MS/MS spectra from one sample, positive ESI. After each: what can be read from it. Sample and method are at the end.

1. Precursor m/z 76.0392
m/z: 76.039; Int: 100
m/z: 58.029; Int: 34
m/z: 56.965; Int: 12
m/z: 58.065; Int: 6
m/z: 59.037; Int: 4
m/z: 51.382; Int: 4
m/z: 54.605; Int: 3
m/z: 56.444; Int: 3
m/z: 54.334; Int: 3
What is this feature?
Losses from the precursor: H2O to 58.029. Tentatively Glycine, NCC(=O)O or a related isomer (C2H5NO2, [M+H]+). Likely class: Carboxylic acids and derivatives. Retention 7 s.
Structure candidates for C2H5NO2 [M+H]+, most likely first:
  Glycine, NCC(=O)O, p=0.38
  2-hydroxyacetamide, NC(=O)CO, p=0.08
  Acetohydroxamic acid, CC(=O)NO, p=0.04
  something else, p=0.50

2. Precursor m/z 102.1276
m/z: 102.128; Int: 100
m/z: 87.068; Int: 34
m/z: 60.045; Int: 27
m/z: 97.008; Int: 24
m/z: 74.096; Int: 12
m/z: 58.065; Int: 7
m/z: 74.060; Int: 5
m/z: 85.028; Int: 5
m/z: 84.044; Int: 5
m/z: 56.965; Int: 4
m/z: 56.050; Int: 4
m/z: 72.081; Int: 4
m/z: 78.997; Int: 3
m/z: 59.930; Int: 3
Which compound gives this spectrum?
Losses from the precursor: C2H4 to 74.096. Assigned ions: 74.096 C4H12N+, 58.065 C3H8N+. Likely formula C6H15N ([M+H]+, ion C6H16N+). Retention 7 s.

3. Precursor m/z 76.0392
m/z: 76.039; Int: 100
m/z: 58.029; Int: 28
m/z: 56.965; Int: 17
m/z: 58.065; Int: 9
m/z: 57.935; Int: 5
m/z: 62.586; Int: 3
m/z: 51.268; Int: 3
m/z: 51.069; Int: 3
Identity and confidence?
Losses from the precursor: H2O to 58.029. Tentatively Glycine, NCC(=O)O or a related isomer (C2H5NO2, [M+H]+). Retention 43 s.

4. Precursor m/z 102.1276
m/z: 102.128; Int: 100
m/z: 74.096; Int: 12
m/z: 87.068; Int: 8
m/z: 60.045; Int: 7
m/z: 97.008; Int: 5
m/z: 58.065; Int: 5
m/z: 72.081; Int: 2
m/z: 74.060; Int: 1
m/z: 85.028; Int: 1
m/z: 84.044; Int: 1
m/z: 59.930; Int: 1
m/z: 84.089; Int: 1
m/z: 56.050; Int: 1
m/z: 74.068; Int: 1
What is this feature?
Losses from the precursor: C2H4 to 74.096. Likely formula C6H15N ([M+H]+, ion C6H16N+). Retention 47 s.

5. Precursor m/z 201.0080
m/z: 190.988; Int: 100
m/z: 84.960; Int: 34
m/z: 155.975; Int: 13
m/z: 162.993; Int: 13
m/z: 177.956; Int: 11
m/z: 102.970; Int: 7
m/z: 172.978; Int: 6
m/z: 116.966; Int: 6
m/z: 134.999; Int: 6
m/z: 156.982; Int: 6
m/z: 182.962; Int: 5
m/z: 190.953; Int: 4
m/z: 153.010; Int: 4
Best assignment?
Reads as inorganic or metal-containing ion. Retention 72 s.

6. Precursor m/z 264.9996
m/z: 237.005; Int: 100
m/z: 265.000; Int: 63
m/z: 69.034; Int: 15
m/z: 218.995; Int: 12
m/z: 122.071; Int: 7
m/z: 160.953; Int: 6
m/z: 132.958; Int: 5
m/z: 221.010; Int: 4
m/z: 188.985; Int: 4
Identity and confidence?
Probably not a sample metabolite as such: iron adduct ion, FeC7H13O7+. Retention 109 s.

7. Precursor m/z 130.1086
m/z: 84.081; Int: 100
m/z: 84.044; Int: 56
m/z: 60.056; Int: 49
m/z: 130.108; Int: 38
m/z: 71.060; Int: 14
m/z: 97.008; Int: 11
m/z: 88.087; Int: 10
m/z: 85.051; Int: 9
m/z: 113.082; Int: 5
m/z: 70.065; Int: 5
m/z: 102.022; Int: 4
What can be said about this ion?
Main product ions: 113.082 C4H9N4+, 88.087 C3H10N3+, 71.060 C3H7N2+. Likely formula C4H11N5 ([M+H]+, ion C4H12N5+). Retention 117 s.

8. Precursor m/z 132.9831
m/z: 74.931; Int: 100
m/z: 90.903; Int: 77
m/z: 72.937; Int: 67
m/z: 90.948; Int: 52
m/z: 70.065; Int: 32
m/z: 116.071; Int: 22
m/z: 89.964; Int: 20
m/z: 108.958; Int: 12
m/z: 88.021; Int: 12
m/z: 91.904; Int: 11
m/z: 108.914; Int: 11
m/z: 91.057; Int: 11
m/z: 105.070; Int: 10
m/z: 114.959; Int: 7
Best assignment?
Reads as inorganic or metal-containing ion. Retention 131 s.

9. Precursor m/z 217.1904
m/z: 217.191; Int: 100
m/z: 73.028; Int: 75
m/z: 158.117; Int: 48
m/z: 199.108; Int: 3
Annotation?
Losses from the precursor: C3H9N to 158.117. Ion formula probably C11H25N2O2+. A better scan would help confirm this. Retention 134 s.

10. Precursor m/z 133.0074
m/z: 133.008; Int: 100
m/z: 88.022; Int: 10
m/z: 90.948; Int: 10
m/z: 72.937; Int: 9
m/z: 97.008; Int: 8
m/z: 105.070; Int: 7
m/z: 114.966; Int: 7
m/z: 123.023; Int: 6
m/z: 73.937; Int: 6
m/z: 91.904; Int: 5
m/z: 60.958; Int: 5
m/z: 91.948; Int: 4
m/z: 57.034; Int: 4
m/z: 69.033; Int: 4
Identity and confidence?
By mass alone: 57.034 C3H5O+. No formula scored well. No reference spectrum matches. Retention 157 s.

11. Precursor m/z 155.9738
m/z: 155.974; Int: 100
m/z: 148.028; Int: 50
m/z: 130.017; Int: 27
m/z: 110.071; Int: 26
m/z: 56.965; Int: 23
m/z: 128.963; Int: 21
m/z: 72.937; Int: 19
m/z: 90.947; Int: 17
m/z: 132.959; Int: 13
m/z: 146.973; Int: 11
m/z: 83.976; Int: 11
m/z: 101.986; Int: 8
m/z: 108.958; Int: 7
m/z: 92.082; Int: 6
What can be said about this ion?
Reads as inorganic or metal-containing ion. Retention 184 s.

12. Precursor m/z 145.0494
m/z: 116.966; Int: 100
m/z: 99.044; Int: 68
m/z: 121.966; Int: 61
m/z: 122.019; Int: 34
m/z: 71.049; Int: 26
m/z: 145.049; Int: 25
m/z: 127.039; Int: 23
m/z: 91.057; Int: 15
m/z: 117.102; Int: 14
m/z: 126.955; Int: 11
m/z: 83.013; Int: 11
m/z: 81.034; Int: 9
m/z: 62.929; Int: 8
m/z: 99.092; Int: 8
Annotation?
Losses from the precursor: H2O to 127.039, CH2O2 to 99.044, C2H2O3 to 71.049. The ion is C6H9O4+. Much of the strong signal is not assigned to this ion. Retention 234 s.

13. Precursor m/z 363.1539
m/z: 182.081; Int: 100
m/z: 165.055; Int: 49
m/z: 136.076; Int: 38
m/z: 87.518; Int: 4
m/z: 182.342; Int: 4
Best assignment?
The ion is C18H23N2O6+. Likely class: Carboxylic acids and derivatives. Retention 242 s.

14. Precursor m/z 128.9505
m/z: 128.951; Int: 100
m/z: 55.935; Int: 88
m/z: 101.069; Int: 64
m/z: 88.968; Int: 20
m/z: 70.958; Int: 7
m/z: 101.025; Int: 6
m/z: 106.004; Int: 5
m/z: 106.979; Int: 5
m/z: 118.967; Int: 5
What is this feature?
Reads as inorganic or metal-containing ion. Retention 243 s.

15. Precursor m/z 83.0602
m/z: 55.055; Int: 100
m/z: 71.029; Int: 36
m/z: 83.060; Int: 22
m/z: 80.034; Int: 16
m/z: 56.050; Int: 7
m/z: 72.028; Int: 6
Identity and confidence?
Likely formula C4H6N2 ([M+H]+, ion C4H7N2+). Retention 276 s.

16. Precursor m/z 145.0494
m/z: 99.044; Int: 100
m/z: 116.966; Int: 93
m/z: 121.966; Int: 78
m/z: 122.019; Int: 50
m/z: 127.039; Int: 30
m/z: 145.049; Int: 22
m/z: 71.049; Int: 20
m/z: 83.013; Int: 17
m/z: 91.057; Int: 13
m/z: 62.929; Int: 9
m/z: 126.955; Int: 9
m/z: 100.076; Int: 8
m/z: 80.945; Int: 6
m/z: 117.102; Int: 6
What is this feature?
Losses from the precursor: H2O to 127.039, CH2O2 to 99.044, C2H2O3 to 71.049. Assigned ions: 127.039 C6H7O3+, 99.044 C5H7O2+. The ion is C6H9O4+. Retention 278 s.

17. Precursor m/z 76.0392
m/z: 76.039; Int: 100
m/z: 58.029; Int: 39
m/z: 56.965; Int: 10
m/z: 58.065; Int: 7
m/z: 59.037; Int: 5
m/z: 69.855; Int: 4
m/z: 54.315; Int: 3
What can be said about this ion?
Losses from the precursor: H2O to 58.029. Tentatively Glycine, NCC(=O)O or a related isomer (C2H5NO2, [M+H]+). Likely class: Carboxylic acids and derivatives. Retention 294 s.
Structure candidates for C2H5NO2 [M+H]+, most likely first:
  Glycine, NCC(=O)O, p=0.37
  2-hydroxyacetamide, NC(=O)CO, p=0.08
  Acetohydroxamic acid, CC(=O)NO, p=0.04
  something else, p=0.51

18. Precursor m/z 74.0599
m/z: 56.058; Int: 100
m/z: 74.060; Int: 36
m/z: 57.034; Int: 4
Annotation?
The ion is C3H8NO+. Possibly formed in the source. Retention 313 s.

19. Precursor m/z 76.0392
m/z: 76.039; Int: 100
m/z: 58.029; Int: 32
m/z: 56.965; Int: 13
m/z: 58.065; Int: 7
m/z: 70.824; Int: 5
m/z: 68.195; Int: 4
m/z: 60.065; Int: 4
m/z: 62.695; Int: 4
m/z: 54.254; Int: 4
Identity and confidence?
Losses from the precursor: H2O to 58.029. The ion is C2H6NO2+. A better scan would help confirm this. Retention 315 s.

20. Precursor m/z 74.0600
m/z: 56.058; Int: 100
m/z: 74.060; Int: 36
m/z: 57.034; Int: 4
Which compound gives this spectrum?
The ion is C3H8NO+. Possibly formed in the source. Retention 348 s.

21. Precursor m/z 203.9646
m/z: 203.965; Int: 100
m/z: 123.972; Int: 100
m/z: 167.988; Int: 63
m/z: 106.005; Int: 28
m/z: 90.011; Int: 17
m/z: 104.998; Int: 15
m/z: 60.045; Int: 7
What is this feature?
Losses from the precursor: HCl to 167.988. Likely formula C4H7Cl2NO2S ([M+H]+, ion C4H8Cl2NO2S+). Retention 355 s.
Structure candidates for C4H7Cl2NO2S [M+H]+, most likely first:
  CS(=O)(=O)N1CC(Cl)(Cl)C1 (in silico), p=0.16
  something else, p=0.84

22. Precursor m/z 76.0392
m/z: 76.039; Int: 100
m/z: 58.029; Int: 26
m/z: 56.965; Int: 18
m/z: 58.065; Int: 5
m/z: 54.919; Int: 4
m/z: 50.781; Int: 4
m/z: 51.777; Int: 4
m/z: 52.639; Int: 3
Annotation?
Losses from the precursor: H2O to 58.029. Tentatively Glycine, NCC(=O)O or a related isomer (C2H5NO2, [M+H]+). Retention 362 s.

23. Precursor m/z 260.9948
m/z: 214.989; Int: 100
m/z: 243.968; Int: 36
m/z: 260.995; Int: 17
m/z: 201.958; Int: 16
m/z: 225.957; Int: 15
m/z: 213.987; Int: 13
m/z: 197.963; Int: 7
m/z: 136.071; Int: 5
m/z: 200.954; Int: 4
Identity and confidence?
Losses from the precursor: NH3 to 243.968, H2O + NH3 to 225.957, CH2O2 to 214.989. The ion is C9H11BrNO3+. What was isolated is the M+1 isotope of that ion. Retention 447 s.

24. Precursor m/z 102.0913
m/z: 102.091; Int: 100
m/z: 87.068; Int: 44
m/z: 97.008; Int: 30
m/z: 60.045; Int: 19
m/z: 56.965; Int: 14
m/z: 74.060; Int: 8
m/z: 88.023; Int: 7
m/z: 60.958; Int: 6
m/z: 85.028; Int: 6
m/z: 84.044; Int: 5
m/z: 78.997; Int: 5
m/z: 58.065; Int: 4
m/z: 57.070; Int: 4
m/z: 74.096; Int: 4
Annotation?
Losses from the precursor: C2H4 to 74.060, C3H6 to 60.045. Fragment formulas: 74.060 C3H8NO+, 60.045 C2H6NO+, 58.065 C3H8N+. The ion is C5H12NO+. Possibly formed in the source. Retention 461 s.

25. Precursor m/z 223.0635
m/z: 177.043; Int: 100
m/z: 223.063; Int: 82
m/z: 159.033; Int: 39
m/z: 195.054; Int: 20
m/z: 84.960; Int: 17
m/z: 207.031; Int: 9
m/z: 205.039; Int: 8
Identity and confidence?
Reads as metal adduct ion. Retention 499 s.

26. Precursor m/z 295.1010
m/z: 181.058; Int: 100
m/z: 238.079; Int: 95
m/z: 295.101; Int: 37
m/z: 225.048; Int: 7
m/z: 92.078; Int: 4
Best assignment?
Candidate ion formulas, none certain: C10H16N4NaO5+ (score 0.08, explains 74%). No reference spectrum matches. Retention 538 s.

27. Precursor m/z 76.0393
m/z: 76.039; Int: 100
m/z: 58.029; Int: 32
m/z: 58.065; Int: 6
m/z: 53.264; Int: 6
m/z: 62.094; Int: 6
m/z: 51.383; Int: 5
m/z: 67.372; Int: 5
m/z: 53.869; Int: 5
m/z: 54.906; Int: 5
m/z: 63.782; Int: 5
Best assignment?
Losses from the precursor: H2O to 58.029. Likely formula C2H5NO2 ([M+H]+, ion C2H6NO2+). Retention 558 s.

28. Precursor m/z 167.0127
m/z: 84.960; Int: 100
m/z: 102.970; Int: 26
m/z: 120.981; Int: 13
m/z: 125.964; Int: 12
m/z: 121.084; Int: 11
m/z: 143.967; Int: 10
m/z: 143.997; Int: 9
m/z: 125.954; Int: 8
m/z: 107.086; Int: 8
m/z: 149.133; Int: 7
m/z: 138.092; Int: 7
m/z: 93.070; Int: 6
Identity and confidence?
Reads as inorganic or metal-containing ion. Retention 584 s.

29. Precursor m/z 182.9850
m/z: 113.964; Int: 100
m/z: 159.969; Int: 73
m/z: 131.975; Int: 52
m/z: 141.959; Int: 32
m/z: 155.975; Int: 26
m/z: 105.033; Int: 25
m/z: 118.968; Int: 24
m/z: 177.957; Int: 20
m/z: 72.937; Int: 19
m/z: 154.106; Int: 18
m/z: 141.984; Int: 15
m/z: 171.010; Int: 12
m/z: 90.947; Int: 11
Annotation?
Reads as inorganic or metal-containing ion. Retention 587 s.

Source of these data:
Species: Homo sapiens
Run details: material: serum; method: LC-MS/MS positive, data-dependent MS2 setting IE0
Title: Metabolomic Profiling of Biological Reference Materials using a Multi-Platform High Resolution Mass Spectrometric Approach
Tags: Metabolomics, Biofluid
